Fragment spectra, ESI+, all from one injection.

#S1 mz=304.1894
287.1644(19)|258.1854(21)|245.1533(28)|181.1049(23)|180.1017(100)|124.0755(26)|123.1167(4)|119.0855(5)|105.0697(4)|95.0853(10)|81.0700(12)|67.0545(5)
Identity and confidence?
Formula candidates: C18H26NO3+ 0.82. Assuming C18H26NO3+: assigned ions: 287.1644 C18H23O3+, 258.1854 C17H24NO+, 245.1533 C16H21O2+, 180.1017 C10H14NO2+, 124.0755 C7H10NO+, 123.1167 C9H15+, 119.0855 C9H11+, 105.0697 C8H9+, 95.0853 C7H11+, 81.0700 C6H9+, 67.0545 C5H7+. Retention time: 4.2 min.

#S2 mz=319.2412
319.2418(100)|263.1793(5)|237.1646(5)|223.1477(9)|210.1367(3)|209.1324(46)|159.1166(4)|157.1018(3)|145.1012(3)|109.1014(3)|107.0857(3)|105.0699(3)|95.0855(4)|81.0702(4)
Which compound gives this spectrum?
Best ion formula, uncertain: C24H31+. This scan alone may not settle the call. Retention time: 4.3 min.
Assigned peaks: 81.0702 = C6H9+ | 95.0855 = C7H11+ | 105.0699 = C8H9+ | 107.0857 = C8H11+ | 109.1014 = C8H13+ | 145.1012 = C11H13+ (loss of C13H18) | 157.1018 = C12H13+ (loss of C12H18) | 159.1166 = C12H15+ (loss of C12H16) | 209.1324 = C16H17+ (loss of C8H14) | 223.1477 = C17H19+ (loss of C7H12) | 237.1646 = C18H21+ (loss of C6H10) | 263.1793 = C20H23+ (loss of C4H8) | 319.2418 = C24H31+ precursor

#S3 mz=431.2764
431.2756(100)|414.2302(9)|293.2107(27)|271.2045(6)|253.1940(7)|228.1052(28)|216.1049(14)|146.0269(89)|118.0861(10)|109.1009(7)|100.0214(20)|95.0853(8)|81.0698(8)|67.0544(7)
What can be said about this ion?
Best ion formula, uncertain: C24H40NaO5+. This scan alone may not settle the call. Much of the strong signal is not assigned to this ion. Retention time: 4.3 min.

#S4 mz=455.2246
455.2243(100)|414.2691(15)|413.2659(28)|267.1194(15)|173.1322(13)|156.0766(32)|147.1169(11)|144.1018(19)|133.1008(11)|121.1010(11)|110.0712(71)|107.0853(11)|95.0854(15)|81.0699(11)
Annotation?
Small ions: 173.1322 C13H17+, 156.0766 C6H10N3O2+, 147.1169 C11H15+, 144.1018 C7H14NO2+, 133.1008 C10H13+, 121.1010 C9H13+, 110.0712 C5H8N3+, 107.0853 C8H11+, 95.0854 C7H11+, 81.0699 C6H9+. Often a marker: 110.0712 (histidine immonium); isomers are possible. Retention time: 4.3 min.

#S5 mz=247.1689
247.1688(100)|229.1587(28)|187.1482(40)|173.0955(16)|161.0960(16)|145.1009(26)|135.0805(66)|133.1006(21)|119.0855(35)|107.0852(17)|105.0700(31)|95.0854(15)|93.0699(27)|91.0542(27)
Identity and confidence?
Precursor loses H2O to 229.1587, C2H4O2 to 187.1482. Small ions: 145.1009 C11H13+, 135.0805 C9H11O+, 133.1006 C10H13+, 119.0855 C9H11+, 107.0852 C8H11+, 105.0700 C8H9+, 95.0854 C7H11+, 93.0699 C7H9+, 91.0542 C7H7+. Often a marker: 91.0542 (benzyl or tropylium); isomers are possible. Retention time: 4.1 min.

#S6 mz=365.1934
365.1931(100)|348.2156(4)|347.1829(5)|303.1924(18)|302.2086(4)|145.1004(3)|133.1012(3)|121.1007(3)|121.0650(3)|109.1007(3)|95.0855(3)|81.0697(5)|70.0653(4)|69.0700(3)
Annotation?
Precursor loses H2O to 347.1829. Small ions: 145.1004 C11H13+, 133.1012 C10H13+, 121.1007 C9H13+, 121.0650 C8H9O+, 109.1007 C8H13+, 95.0855 C7H11+, 81.0697 C6H9+, 70.0653 C4H8N+, 69.0700 C5H9+. Often a marker: 70.0653 (proline immonium); isomers are possible. Retention time: 4.2 min.

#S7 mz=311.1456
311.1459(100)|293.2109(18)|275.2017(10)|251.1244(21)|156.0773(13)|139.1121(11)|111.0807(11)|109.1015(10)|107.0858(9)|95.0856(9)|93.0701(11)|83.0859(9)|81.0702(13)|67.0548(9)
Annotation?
The ion at 156.0773 would be the monomer if this is a proton-bound dimer. Precursor loses C2H4O2 to 251.1244. Small ions: 139.1121 C9H15O+, 111.0807 C7H11O+, 109.1015 C8H13+, 107.0858 C8H11+, 95.0856 C7H11+, 93.0701 C7H9+, 83.0859 C6H11+, 81.0702 C6H9+, 67.0548 C5H7+. Retention time: 4.2 min.

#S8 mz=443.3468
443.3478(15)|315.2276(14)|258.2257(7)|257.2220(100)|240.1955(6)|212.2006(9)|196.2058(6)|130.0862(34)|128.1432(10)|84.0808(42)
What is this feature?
Best ion formula, uncertain: C24H47N2O5+. This scan alone may not settle the call. Retention time: 4.1 min.
Assigned peaks: 84.0808 = C5H10N+ | 128.1432 = C8H18N+ | 130.0862 = C6H12NO2+ | 196.2058 = C13H26N+ | 212.2006 = C13H26NO+ | 240.1955 = C14H26NO2+ | 257.2220 = C14H29N2O2+ (loss of C10H18O3) | 315.2276 = C16H31N2O4+ (loss of C8H16O) | 443.3478 = C24H47N2O5+ precursor

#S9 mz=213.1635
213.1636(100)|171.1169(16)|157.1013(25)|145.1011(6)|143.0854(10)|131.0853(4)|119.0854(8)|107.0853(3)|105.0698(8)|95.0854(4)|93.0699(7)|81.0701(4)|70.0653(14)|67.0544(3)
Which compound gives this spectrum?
Precursor loses C3H6 to 171.1169, C4H8 to 157.1013, C5H8 to 145.1011. Small ions: 171.1169 C13H15+, 157.1013 C12H13+, 145.1011 C11H13+, 143.0854 C11H11+, 131.0853 C10H11+, 119.0854 C9H11+, 107.0853 C8H11+, 105.0698 C8H9+, 95.0854 C7H11+, 93.0699 C7H9+, 81.0701 C6H9+, 67.0544 C5H7+. Retention time: 4.3 min.

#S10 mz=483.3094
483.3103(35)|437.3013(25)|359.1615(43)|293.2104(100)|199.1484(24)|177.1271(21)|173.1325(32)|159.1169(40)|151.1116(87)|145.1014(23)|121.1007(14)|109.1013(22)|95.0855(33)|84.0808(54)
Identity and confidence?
Small ions: 173.1325 C13H17+, 159.1169 C12H15+, 151.1116 C10H15O+, 145.1014 C11H13+, 121.1007 C9H13+, 109.1013 C8H13+, 95.0855 C7H11+, 84.0808 C5H10N+. Often a marker: 84.0808 (lysine or pipecolate immonium); isomers are possible. Retention time: 4.2 min.

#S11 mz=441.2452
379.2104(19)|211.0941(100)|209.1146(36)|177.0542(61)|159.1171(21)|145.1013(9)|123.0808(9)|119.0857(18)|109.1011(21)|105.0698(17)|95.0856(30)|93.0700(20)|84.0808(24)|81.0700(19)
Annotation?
Small ions: 159.1171 C12H15+, 145.1013 C11H13+, 123.0808 C8H11O+, 119.0857 C9H11+, 109.1011 C8H13+, 105.0698 C8H9+, 95.0856 C7H11+, 93.0700 C7H9+, 84.0808 C5H10N+, 81.0700 C6H9+. Often a marker: 84.0808 (lysine or pipecolate immonium); isomers are possible. Retention time: 4.3 min.

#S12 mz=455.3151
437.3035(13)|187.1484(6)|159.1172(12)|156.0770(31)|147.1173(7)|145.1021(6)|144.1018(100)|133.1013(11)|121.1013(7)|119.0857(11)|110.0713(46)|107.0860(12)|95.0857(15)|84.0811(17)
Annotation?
Precursor loses H2O to 437.3035. Small ions: 159.1172 C12H15+, 147.1173 C11H15+, 144.1018 C7H14NO2+, 133.1013 C10H13+, 121.1013 C9H13+, 119.0857 C9H11+, 110.0713 C5H8N3+, 107.0860 C8H11+, 95.0857 C7H11+, 84.0811 C5H10N+. Often a marker: 110.0713 (histidine immonium), 84.0811 (lysine or pipecolate immonium); isomers are possible. Retention time: 4.1 min.

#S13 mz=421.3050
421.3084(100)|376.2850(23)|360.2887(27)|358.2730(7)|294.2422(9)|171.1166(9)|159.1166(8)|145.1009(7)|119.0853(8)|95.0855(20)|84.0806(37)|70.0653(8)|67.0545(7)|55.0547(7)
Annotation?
Precursor loses CH3NO to 376.2850. Formula candidates: C24H41N2O4+ 0.76. Top candidate: [M+H]+ of C24H40N2O4. Assuming C24H41N2O4+: peaks explained: 376.2850 C23H38NO3+, 360.2887 C23H38NO2+, 358.2730 C23H36NO2+, 294.2422 C18H32NO2+, 171.1166 C13H15+, 159.1166 C12H15+, 145.1009 C11H13+, 119.0853 C9H11+, 95.0855 C7H11+, 84.0806 C5H10N+, 70.0653 C4H8N+, 67.0545 C5H7+, 55.0547 C4H7+. Retention time: 4.2 min.

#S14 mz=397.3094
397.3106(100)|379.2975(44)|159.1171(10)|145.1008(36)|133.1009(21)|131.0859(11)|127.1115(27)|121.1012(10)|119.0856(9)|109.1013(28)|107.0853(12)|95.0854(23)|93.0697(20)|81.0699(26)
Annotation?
Small ions: 159.1171 C12H15+, 145.1008 C11H13+, 133.1009 C10H13+, 131.0859 C10H11+, 127.1115 C8H15O+, 121.1012 C9H13+, 119.0856 C9H11+, 109.1013 C8H13+, 107.0853 C8H11+, 95.0854 C7H11+, 93.0697 C7H9+, 81.0699 C6H9+. Retention time: 4.3 min.

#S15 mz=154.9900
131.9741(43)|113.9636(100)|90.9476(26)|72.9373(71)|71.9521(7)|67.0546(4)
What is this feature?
Likely inorganic or metal-containing ion. Retention time: 4.1 min.

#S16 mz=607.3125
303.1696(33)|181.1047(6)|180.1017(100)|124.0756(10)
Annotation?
Ion C33H43N4O7+, likely [M+H]+ of C33H42N4O7; structure open. Class: Tetrapyrroles and derivatives. Retention time: 4.1 min.
Assigned peaks: 124.0756 = C7H10NO+ | 180.1017 = C10H14NO2+ | 303.1696 = C17H23N2O3+

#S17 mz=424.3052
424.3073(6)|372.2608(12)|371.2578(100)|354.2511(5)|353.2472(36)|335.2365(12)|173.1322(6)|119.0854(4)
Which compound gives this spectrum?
Likely 3-Dehydrocholic acid, CC(CCC(=O)O)C1CCC2C3C(O)CC4CC(=O)CCC4(C)C3CC(O)C12C or a close isomer (C24H38O5, [M+NH4]+). Class: Steroids and steroid derivatives. Retention time: 4.2 min.
Assigned peaks: 119.0854 = C9H11+ | 173.1322 = C13H17+ | 335.2365 = C24H31O+ (loss of H11NO4) | 353.2472 = C24H33O2+ (loss of H9NO3) | 371.2578 = C24H35O3+ (loss of 2 H2O + NH3) | 424.3073 = C24H42NO5+ precursor
Candidates for C24H38O5 [M+NH4]+, with the chance of each: 3-Dehydrocholic acid, CC(CCC(=O)O)C1CCC2C3C(O)CC4CC(=O)CCC4(C)C3CC(O)C12C: 39% | other: 61%

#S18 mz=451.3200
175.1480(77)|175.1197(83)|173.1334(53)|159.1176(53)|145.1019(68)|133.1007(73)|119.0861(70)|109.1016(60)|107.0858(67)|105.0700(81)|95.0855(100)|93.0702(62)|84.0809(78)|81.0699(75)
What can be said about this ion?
Small ions: 133.1007 C10H13+, 119.0861 C9H11+, 109.1016 C8H13+, 107.0858 C8H11+, 105.0700 C8H9+, 95.0855 C7H11+, 93.0702 C7H9+, 84.0809 C5H10N+, 81.0699 C6H9+. Often a marker: 84.0809 (lysine or pipecolate immonium); isomers are possible. Retention time: 4.3 min.

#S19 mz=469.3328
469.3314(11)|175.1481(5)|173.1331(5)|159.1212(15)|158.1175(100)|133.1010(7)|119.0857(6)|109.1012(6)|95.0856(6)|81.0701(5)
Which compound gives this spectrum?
Best ion formula, uncertain: C30H45O4+. Much of the strong signal is not assigned to this ion. Retention time: 4.1 min.

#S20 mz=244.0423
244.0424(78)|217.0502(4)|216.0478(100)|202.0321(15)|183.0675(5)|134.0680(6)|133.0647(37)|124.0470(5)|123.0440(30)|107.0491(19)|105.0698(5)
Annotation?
Best ion formula, uncertain: C13H10NO2S+. Retention time: 4.2 min.
Assigned peaks: 107.0491 = C7H7O+ (loss of C6H3NOS) | 123.0440 = C7H7O2+ (loss of C6H3NS) | 202.0321 = C11H8NOS+ (loss of C2H2O) | 216.0478 = C12H10NOS+ (loss of CO) | 244.0424 = C13H10NO2S+ precursor

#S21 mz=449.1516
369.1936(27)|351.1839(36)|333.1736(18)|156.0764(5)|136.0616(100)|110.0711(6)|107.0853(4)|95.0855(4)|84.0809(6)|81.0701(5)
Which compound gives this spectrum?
Small ions: 136.0616 C5H6N5+, 110.0711 C5H8N3+, 84.0809 C5H10N+, 81.0701 C6H9+. Often a marker: 136.0616 (protonated adenine); isomers are possible. Retention time: 4.1 min.

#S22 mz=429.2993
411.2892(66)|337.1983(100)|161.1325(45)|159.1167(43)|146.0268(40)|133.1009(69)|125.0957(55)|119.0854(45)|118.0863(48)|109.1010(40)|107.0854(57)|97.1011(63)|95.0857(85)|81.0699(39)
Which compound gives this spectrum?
Precursor loses H2O to 411.2892. Small ions: 161.1325 C12H17+, 159.1167 C12H15+, 133.1009 C10H13+, 119.0854 C9H11+, 118.0863 C5H12NO2+, 109.1010 C8H13+, 107.0854 C8H11+, 97.1011 C7H13+, 95.0857 C7H11+, 81.0699 C6H9+. Retention time: 4.2 min.

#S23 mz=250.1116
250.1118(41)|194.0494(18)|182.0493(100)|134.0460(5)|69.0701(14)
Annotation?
[M+H]+ of C11H15N5S; best candidate, uncertain: N-(3-methylbut-2-enyl)-2-methylsulfanyl-7H-purin-6-amine, CSc1nc(NCC=C(C)C)c2[nH]cnc2n1. Retention time: 4.2 min.
Assigned peaks: 69.0701 = C5H9+ (loss of C6H7N5S) | 134.0460 = C5H4N5+ (loss of C6H12S) | 182.0493 = C6H8N5S+ (loss of C5H8) | 194.0494 = C7H8N5S+ (loss of C4H8) | 250.1118 = C11H16N5S+ precursor
Candidates for C11H15N5S [M+H]+, with the chance of each: N-(3-methylbut-2-enyl)-2-methylsulfanyl-7H-purin-6-amine, CSc1nc(NCC=C(C)C)c2[nH]cnc2n1: 62% | other: 38%

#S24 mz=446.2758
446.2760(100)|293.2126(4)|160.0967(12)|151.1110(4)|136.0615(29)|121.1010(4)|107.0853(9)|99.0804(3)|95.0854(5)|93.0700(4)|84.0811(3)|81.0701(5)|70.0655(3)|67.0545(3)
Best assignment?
Small ions: 160.0967 C7H14NO3+, 136.0615 C5H6N5+, 121.1010 C9H13+, 107.0853 C8H11+, 99.0804 C6H11O+, 95.0854 C7H11+, 93.0700 C7H9+, 84.0811 C5H10N+, 81.0701 C6H9+, 70.0655 C4H8N+, 67.0545 C5H7+. Often a marker: 136.0615 (protonated adenine); isomers are possible. Formula candidates: C23H36N5O4+ 0.14. Retention time: 4.1 min.

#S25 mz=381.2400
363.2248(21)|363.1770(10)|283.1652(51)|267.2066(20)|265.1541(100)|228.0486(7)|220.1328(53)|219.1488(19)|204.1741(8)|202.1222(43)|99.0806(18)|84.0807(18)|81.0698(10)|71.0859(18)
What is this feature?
Small ions: 99.0806 C6H11O+, 84.0807 C5H10N+, 81.0698 C6H9+, 71.0859 C5H11+. Often a marker: 84.0807 (lysine or pipecolate immonium); isomers are possible. Retention time: 4.2 min.

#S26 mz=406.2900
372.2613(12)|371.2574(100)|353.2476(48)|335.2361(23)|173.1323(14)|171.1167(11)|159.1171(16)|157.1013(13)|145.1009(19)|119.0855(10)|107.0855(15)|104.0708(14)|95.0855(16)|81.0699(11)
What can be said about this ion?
Small ions: 173.1323 C13H17+, 171.1167 C13H15+, 159.1171 C12H15+, 157.1013 C12H13+, 145.1009 C11H13+, 119.0855 C9H11+, 107.0855 C8H11+, 104.0708 C4H10NO2+, 95.0855 C7H11+, 81.0699 C6H9+. Retention time: 4.2 min.

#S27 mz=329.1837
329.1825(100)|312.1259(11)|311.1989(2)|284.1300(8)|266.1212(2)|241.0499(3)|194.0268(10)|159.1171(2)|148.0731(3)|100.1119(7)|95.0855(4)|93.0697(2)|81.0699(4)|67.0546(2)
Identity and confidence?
Small ions: 159.1171 C12H15+, 100.1119 C6H14N+, 95.0855 C7H11+, 93.0697 C7H9+, 81.0699 C6H9+, 67.0546 C5H7+. Retention time: 4.1 min.

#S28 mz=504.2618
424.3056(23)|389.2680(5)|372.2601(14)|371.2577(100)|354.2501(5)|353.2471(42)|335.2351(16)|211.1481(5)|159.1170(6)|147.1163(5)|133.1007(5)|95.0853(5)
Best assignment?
Best ion formula, uncertain: C24H42NO8S+. Much of the strong signal is not assigned to this ion. Retention time: 4.2 min.

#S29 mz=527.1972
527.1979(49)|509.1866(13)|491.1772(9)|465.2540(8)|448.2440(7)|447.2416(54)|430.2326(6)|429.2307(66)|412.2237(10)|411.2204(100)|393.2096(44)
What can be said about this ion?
Precursor loses H2O to 509.1866, SO3 to 447.2416. Retention time: 4.3 min.

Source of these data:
Organism or sample type: Mus musculus
Instrument: Q Exactive
Sample: sleep: sleep deprivation; time: necropsy; strain: C57BL/6N; extract: methanol-water (1:1); treatment: BBS (control); latitude and longitude as deposited: 42.06 N, 87.67 W; method: C18 reverse phase, positive mode, Q Exactive; material: stool
Data set: ONR Primary - Stool
Keywords: sleep, GNPS, ONR, Stool, Metabolomics
